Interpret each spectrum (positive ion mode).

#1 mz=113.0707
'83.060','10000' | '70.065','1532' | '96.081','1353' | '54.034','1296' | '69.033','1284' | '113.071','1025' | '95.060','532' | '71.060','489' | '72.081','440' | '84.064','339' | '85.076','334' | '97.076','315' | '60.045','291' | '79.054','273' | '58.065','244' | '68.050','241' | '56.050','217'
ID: Neutral losses: CH2O to 83.060, HNCO to 70.065. C5H9N2O+; most likely C5H8N2O as [M+H]+. No structure assigned. It comes off at 719 s.

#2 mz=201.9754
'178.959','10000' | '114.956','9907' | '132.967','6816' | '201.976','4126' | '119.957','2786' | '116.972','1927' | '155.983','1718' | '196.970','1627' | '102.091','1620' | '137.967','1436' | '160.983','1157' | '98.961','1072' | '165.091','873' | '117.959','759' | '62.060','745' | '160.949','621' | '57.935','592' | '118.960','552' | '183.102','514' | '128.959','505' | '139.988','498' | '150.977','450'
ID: Likely inorganic or metal-containing ion. It comes off at 728 s.

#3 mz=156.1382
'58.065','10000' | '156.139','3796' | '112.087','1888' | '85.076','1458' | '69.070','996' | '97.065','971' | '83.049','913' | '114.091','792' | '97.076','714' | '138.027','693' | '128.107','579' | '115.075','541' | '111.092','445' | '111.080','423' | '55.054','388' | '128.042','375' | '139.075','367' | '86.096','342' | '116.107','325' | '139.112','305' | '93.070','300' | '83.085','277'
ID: [M+H]+ of C9H17NO; best candidate, uncertain: Triacetonamine, CC1(C)CC(=O)CC(C)(C)N1. It comes off at 725 s.
Chance of each structure for C9H17NO [M+H]+: Triacetonamine, CC1(C)CC(=O)CC(C)(C)N1: 0.61 | 3-amino-3,5,5-trimethylcyclohexan-1-one, CC1(C)CC(=O)CC(C)(N)C1: 0.06 | 6-amino-2,6-dimethylhept-2-en-4-one, CC(C)=CC(=O)CC(C)(C)N: 0.04 | something else: 0.29

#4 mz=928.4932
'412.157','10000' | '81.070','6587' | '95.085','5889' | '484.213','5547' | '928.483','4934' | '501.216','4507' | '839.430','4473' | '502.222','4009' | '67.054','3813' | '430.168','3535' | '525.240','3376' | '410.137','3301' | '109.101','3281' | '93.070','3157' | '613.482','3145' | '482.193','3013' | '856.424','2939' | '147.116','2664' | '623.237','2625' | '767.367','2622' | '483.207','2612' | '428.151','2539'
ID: Fragments with one fitting formula: 109.101 C8H13+, 95.085 C7H11+, 93.070 C7H9+, 81.070 C6H9+, 67.054 C5H7+. Formula: undetermined. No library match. It comes off at 718 s.

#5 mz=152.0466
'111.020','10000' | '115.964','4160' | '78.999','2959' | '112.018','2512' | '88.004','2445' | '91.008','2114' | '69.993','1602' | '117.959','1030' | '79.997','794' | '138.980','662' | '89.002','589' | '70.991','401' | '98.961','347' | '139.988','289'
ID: Best ion formula, uncertain: C6H11KNO+. Another ion of the same compound would help confirm this. Much of the strong signal is not assigned to this ion. It comes off at 727 s.

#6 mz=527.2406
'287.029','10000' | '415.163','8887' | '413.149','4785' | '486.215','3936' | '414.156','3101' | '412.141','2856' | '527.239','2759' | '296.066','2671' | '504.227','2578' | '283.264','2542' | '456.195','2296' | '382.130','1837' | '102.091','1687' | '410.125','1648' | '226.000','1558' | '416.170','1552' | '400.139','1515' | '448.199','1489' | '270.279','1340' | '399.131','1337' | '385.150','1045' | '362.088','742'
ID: Fragments with one fitting formula: 102.091 C5H12NO+. Formula: undetermined. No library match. It comes off at 727 s.

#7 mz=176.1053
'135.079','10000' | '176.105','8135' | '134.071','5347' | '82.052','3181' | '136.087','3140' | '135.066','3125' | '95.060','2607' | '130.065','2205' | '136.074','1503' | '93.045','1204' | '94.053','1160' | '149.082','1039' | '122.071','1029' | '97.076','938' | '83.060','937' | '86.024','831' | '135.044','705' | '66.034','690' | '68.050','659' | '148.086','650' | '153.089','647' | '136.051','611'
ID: Fragments with one fitting formula: 149.082 C7H9N4+, 136.087 C7H10N3+, 135.066 C6H7N4+, 134.071 C7H8N3+, 130.065 C9H8N+. Formula: undetermined. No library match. It comes off at 717 s.

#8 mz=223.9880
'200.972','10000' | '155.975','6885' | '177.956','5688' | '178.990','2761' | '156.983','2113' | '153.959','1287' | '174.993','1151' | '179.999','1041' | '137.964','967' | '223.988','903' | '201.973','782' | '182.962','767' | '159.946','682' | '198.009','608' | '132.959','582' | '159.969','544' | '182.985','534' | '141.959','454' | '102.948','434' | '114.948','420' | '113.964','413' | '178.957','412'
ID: Likely inorganic or metal-containing ion. It comes off at 723 s.

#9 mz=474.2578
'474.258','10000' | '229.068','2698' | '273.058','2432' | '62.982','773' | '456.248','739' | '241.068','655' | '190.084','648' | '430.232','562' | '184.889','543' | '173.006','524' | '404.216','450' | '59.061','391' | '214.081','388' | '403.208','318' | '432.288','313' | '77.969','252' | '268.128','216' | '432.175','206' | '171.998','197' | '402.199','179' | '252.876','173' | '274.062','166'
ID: Neutral losses: H2O to 456.248. Fragments with one fitting formula: 59.061 C2H7N2+. Formula: undetermined. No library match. It comes off at 724 s.

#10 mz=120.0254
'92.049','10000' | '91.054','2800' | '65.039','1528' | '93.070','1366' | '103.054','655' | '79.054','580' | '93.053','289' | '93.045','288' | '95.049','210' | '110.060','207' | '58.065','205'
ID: Formula: undetermined. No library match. It comes off at 727 s.

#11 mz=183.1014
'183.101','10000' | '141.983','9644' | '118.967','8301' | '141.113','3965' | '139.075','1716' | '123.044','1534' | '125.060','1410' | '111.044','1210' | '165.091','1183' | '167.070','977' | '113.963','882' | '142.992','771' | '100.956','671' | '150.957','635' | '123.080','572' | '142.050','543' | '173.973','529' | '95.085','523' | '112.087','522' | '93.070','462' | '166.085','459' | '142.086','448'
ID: Neutral losses: H2O to 165.091. Composition C10H15O3+; not identified further. This scan alone may not settle the call. Much of the strong signal is not assigned to this ion. It comes off at 726 s.

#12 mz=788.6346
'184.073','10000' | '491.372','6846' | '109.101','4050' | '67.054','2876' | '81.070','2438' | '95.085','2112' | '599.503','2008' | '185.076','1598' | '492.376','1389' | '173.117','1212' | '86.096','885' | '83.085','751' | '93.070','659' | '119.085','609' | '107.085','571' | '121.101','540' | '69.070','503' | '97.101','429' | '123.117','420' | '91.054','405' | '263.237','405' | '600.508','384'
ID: Fragments with one fitting formula: 173.117 C9H17O3+, 109.101 C8H13+, 95.085 C7H11+, 81.070 C6H9+, 67.054 C5H7+. Formula: undetermined. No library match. It comes off at 718 s.

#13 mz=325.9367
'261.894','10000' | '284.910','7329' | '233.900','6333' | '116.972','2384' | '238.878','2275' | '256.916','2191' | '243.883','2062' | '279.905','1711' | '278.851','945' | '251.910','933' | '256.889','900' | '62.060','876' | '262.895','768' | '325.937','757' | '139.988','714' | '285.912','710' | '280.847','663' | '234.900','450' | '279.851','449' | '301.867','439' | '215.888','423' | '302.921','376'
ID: Likely inorganic or metal-containing ion. It comes off at 727 s.

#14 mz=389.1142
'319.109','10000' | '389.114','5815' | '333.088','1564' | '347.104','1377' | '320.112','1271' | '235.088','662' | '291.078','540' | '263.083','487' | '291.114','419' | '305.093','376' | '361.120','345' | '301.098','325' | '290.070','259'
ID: Likely metal adduct ion. It comes off at 714 s.

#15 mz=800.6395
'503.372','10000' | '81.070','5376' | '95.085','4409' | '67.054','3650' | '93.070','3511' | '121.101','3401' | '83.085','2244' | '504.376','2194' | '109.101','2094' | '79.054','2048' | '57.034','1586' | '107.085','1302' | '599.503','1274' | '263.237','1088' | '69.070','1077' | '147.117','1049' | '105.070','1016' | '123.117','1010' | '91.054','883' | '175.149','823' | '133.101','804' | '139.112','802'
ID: Fragments with one fitting formula: 121.101 C9H13+, 95.085 C7H11+, 93.070 C7H9+, 81.070 C6H9+, 67.054 C5H7+. Formula: undetermined. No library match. It comes off at 717 s.

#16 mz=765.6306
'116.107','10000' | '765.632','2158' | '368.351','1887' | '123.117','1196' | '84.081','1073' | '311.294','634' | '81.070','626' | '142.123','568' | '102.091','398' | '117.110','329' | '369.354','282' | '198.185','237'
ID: Fragments with one fitting formula: 142.123 C8H16NO+, 123.117 C9H15+, 116.107 C6H14NO+, 84.081 C5H10N+, 81.070 C6H9+. Formula: undetermined. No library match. It comes off at 728 s.

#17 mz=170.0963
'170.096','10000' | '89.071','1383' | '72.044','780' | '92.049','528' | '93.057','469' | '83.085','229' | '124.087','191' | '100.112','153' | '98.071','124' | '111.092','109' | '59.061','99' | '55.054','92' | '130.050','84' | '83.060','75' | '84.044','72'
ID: Neutral losses: C6H6 to 92.049. Composition C12H12N+; not identified further. It comes off at 719 s.

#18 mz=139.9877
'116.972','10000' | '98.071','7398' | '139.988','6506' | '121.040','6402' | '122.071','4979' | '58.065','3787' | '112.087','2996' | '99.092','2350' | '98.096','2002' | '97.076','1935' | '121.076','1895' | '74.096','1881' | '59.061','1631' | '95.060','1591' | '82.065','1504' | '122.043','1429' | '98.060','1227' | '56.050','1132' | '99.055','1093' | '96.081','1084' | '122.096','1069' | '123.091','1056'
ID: Likely inorganic or metal-containing ion. This scan alone may not settle the call. It comes off at 724 s.

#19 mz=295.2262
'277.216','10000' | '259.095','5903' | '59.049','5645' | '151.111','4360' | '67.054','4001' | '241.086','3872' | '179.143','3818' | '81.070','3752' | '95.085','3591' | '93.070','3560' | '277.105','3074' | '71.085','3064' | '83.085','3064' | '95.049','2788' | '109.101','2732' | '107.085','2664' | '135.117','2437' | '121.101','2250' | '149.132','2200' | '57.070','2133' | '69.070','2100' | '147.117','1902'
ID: Neutral losses: H2O to 277.216. C18H31O3+; most likely C18H30O3 as [M+H]+. No structure assigned. It comes off at 716 s.

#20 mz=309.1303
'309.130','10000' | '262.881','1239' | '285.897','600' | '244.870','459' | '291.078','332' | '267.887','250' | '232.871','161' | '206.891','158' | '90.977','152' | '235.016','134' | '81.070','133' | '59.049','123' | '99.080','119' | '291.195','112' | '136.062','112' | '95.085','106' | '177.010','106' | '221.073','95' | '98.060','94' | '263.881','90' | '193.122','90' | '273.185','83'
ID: Best ion formula, uncertain: C14H22NaO6+. This scan alone may not settle the call. It comes off at 727 s.

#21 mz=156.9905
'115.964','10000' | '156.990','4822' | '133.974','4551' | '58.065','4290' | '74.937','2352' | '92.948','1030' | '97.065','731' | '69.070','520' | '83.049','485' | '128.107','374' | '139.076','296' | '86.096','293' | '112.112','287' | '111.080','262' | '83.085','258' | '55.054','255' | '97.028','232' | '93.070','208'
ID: Likely nickel adduct ion: NiC4H7N2O+. It comes off at 726 s.

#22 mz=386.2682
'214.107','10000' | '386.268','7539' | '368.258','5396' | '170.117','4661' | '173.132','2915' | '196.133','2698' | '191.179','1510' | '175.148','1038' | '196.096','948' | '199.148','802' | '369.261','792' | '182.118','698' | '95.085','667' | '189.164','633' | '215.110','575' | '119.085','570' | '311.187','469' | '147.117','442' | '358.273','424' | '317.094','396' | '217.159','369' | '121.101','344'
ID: Neutral losses: H2O to 368.258. C24H36NO3+; most likely C24H35NO3 as [M+H]+. No structure assigned. It comes off at 721 s.

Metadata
Sample origin: Alternaria
Instrument: Q Exactive
Material: fungal culture extract
Time: 3 weeks
Method: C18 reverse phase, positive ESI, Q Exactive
Extract: ethyl acetate
Project: Chemical and Genetic Fungal Diversity
Tags: LCMS, ALTERNARIA
